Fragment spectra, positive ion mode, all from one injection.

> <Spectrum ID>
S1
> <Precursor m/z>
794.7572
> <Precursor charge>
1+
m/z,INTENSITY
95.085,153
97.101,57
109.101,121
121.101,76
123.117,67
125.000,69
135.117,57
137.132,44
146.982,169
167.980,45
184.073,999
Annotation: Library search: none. No confident formula. Fragments with one fitting formula: 121.101 C9H13+, 109.101 C8H13+, 95.085 C7H11+. Observed at 4150 s.

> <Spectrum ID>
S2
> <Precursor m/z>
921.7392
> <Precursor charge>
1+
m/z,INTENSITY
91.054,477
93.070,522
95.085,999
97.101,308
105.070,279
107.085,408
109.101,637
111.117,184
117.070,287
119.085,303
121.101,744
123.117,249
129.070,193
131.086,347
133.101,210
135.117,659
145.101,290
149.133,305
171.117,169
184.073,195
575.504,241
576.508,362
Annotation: Tentative composition C54H102N2O7P+. Another ion of the same compound would help confirm this. Confidence 0.55. Observed at 4164 s.

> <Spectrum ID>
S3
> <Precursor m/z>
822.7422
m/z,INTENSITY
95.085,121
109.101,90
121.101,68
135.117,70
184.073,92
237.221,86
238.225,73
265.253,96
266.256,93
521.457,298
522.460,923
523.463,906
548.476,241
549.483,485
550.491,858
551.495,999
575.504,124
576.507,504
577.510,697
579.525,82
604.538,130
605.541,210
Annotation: Tentative composition C51H98NO6+. The selected precursor is its M+2 isotope peak. Observed at 4180 s.

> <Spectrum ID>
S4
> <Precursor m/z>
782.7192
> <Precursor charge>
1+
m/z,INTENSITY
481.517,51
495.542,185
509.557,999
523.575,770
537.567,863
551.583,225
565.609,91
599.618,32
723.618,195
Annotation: Tentative composition C48H96NO6+. This scan alone may not settle the call. Observed at 4197 s.

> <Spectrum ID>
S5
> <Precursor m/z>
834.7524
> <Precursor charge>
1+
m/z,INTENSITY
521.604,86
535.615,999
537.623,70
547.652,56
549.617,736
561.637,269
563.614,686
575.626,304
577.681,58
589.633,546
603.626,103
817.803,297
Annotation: Composition C52H100NO6+; not identified further. This scan alone may not settle the call. Observed at 4202 s.

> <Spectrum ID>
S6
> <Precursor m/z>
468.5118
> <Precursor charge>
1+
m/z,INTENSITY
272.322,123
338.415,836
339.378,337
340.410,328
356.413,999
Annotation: Composition C31H66NO+; not identified further. This scan alone may not settle the call. Much of the strong signal is not assigned to this ion. Observed at 4209 s.

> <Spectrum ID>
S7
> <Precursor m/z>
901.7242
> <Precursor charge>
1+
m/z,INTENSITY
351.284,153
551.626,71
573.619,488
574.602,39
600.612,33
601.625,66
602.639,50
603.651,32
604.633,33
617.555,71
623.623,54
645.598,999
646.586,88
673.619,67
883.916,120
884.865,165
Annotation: Tentative composition C57H98NaO6+. Observed at 4211 s.

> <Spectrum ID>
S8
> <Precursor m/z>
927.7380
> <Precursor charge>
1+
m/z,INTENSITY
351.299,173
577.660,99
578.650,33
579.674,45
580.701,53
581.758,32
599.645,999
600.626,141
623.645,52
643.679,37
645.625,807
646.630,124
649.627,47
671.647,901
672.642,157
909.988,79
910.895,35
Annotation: Tentative composition C59H100NaO6+. Observed at 4214 s.

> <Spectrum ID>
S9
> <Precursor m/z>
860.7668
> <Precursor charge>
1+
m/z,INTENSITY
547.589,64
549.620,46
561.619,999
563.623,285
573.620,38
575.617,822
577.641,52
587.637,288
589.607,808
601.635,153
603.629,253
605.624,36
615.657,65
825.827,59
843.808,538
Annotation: Composition C54H102NO6+; not identified further. This scan alone may not settle the call. Observed at 4215 s.

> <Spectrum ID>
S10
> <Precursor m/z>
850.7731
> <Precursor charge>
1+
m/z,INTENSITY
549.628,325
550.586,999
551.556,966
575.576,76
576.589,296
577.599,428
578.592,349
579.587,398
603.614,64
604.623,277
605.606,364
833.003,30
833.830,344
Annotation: Tentative composition C53H102NO6+. The selected precursor is its M+2 isotope peak. Observed at 4228 s.

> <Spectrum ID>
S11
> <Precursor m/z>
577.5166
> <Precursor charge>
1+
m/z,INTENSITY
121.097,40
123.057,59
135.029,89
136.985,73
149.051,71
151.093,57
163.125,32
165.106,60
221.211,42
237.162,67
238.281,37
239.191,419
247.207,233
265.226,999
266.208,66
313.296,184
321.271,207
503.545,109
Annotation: Composition C37H69O4+; not identified further. This scan alone may not settle the call. Observed at 4228 s.

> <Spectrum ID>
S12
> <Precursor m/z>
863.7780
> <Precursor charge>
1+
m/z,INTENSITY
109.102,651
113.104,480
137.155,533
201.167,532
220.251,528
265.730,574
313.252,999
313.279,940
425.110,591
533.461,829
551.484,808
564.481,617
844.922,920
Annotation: Tentative composition C53H103N2O6+. Another ion of the same compound would help confirm this. Observed at 4228 s.

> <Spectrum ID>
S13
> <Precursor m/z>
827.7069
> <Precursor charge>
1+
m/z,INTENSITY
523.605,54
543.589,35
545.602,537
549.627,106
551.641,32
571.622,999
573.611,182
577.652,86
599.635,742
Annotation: Composition C51H96NaO6+; not identified further. This scan alone may not settle the call. Observed at 4230 s.

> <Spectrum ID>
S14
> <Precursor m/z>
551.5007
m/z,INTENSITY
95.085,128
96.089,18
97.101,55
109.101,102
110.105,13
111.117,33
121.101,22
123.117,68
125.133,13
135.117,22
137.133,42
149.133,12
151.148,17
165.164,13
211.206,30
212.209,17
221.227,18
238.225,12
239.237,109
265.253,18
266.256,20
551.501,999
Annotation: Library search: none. Tentative formulas, best first: C35H67O4+ (score 0.78, explains 83%). Assuming C35H67O4+: main product ions: 239.237 C16H31O+, 123.117 C9H15+, 109.101 C8H13+, 95.085 C7H11+. Observed at 4231 s.

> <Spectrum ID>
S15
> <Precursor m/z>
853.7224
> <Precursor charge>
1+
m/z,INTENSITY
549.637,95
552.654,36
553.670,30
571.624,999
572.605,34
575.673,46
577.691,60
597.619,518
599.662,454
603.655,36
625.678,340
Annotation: Composition C53H98NaO6+; not identified further. This scan alone may not settle the call. Observed at 4232 s.

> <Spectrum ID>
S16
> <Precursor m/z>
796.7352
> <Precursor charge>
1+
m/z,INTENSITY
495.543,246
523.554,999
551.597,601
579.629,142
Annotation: Tentative composition C49H98NO6+. This scan alone may not settle the call. Observed at 4234 s.

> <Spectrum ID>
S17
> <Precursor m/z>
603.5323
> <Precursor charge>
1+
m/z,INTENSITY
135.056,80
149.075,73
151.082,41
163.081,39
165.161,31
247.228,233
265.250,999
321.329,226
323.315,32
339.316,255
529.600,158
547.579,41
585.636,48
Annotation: Tentative composition C39H71O4+. Observed at 4235 s.

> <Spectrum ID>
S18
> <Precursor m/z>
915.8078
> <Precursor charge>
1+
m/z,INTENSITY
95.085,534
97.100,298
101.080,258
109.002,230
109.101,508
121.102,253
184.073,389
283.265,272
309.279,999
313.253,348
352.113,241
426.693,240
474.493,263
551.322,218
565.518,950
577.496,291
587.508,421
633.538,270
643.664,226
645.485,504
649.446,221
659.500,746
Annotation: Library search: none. No confident formula. Fragments with one fitting formula: 121.102 C9H13+, 109.101 C8H13+, 95.085 C7H11+. Observed at 4237 s.

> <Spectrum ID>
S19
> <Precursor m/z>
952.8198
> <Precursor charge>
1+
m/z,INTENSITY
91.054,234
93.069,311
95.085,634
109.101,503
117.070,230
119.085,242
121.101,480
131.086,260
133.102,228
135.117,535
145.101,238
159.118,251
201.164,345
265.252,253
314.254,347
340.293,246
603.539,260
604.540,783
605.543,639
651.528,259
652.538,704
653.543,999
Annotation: Composition C61H108NO6+; not identified further. The selected precursor is its M+2 isotope peak. Observed at 4239 s.

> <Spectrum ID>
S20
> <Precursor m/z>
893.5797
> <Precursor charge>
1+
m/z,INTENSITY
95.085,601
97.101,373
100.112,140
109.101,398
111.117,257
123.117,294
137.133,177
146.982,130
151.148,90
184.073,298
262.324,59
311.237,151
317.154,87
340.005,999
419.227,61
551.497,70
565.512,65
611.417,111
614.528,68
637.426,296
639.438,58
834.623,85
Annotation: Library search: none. No confident formula. Fragments with one fitting formula: 109.101 C8H13+, 97.101 C7H13+, 95.085 C7H11+. Observed at 4241 s.

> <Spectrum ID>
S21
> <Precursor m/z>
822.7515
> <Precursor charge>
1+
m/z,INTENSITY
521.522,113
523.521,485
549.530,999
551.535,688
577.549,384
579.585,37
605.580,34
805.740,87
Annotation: Tentative composition C51H100NO6+. This scan alone may not settle the call. Observed at 4243 s.

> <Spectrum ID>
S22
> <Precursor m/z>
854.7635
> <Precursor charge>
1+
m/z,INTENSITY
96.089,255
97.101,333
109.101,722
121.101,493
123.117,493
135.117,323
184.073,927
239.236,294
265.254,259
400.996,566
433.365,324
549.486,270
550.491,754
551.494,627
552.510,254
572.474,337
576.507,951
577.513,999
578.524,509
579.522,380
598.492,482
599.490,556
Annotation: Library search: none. No confident formula. Fragments with one fitting formula: 123.117 C9H15+, 121.101 C9H13+, 109.101 C8H13+. Observed at 4244 s.

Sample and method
Species: Homo sapiens
Instrument: LTQ Orbitrap Velos
Study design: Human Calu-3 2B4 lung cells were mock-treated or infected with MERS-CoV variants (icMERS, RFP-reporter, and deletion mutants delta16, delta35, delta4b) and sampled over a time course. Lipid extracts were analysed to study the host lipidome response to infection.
Method: lipidomics, positive mode
Time: 12 hours
Material: Calu-3 2B4 cells
Treatment: mock infection
Dataset: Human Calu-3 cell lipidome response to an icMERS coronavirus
